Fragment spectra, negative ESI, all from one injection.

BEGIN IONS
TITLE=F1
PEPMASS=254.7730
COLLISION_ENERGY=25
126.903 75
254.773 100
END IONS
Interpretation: Reads as inorganic or metal-containing ion. The spectrum may be mixed. RT = 1152 s

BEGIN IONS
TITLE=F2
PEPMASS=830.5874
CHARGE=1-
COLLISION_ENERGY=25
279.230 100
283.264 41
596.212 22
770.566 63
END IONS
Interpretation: Losses from the precursor: C2H4O2 to 770.566. Main product ions: 770.566 C43H81NO8P-, 279.230 C18H31O2-. Likely the lipid PC 36:2 (C44H84NO8P, [M+HCOO]-). RT = 1047 s

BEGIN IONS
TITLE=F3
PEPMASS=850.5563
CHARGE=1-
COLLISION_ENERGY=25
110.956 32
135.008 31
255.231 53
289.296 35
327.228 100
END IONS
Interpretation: Assigned ions: 327.228 C15H36O5P-, 255.231 C16H31O2-. A weak lead: PC 38:6, C46H80NO8P, [M+HCOO]-. RT = 1046 s

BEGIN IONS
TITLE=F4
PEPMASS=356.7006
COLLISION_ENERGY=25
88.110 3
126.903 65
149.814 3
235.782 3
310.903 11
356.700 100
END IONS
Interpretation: Reads as inorganic or metal-containing ion. RT = 1160 s

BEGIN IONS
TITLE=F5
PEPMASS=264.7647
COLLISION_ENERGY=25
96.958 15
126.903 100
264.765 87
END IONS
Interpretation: Reads as inorganic or metal-containing ion. The spectrum may be mixed. RT = 1073 s

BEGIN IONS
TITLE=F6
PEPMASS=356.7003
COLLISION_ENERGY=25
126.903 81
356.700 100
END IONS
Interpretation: Reads as inorganic or metal-containing ion. RT = 1000 s

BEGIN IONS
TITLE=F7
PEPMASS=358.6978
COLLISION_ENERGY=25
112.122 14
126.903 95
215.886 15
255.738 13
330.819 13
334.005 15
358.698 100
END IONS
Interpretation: Reads as inorganic or metal-containing ion. RT = 1039 s

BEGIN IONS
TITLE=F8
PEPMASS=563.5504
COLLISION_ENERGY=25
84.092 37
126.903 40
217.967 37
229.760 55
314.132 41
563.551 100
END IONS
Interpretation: Reads as inorganic or metal-containing ion. RT = 1157 s

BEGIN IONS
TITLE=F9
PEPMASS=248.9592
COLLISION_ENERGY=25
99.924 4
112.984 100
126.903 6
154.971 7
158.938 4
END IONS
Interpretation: Reads as inorganic or metal-containing ion. The spectrum may be mixed. RT = 1098 s

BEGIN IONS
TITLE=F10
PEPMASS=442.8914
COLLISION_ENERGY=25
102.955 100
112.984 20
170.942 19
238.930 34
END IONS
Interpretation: Reads as inorganic or metal-containing ion. RT = 1232 s

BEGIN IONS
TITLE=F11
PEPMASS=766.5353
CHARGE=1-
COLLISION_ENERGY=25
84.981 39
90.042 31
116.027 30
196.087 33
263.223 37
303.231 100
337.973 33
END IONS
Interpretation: Ion C43H77NO8P-, likely [M-H]- of C43H78NO8P; structure open. Class: Glycerophospholipids. RT = 1006 s

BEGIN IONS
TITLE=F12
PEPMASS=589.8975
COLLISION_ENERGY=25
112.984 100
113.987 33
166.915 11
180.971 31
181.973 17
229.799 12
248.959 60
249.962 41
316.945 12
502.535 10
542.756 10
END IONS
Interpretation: Reads as inorganic or metal-containing ion. RT = 1234 s

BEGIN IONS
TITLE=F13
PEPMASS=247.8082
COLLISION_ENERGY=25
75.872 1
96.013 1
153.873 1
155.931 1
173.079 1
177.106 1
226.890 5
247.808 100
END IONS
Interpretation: Reads as inorganic or metal-containing ion. RT = 1257 s

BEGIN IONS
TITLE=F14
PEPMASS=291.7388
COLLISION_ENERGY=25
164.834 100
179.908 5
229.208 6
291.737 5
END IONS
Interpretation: Reads as inorganic or metal-containing ion. RT = 1152 s

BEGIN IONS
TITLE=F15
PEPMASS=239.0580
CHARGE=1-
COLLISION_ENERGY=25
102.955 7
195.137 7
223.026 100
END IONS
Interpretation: Tentative formulas, best first: C11H12ClN2O2- (40% of fragment height); C8H15O6S- (36% of fragment height). If right, neutral C11H13ClN2O2, [M-H]-. RT = 1032 s

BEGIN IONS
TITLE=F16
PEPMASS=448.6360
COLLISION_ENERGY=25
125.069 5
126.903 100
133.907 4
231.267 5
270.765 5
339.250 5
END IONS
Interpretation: Reads as inorganic or metal-containing ion. RT = 1024 s

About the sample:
MS platform: Thermo Q Exactive Plus Orbitrap
Method: negative mode, reversed phase C18
Run type: pooled QC
This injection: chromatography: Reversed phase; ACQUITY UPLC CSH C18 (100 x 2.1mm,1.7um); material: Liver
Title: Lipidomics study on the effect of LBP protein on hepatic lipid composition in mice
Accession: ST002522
